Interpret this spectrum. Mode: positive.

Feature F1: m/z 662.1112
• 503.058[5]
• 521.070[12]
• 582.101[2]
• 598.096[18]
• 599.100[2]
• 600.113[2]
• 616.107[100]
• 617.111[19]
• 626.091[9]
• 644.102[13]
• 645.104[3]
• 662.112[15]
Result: Precursor loses H2O to 644.102, CH2O2 to 616.107, CH2O2 + H2O to 598.096. Formula candidates: C21H26F2N3O19+ (94% of fragment height); C22H27F3N3O15S+ (94% of fragment height). Retention time: 286 s.

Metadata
Sample origin: Streptomyces sp.
MS platform: Q Exactive
Preparation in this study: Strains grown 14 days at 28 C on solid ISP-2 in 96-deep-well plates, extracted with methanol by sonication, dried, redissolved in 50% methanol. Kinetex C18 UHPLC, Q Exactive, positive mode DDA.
Sample: time: 14 days; extract: methanol; medium: ISP-2 agar; method: C18 reversed phase, positive mode DDA, Q Exactive; material: culture extract
Project: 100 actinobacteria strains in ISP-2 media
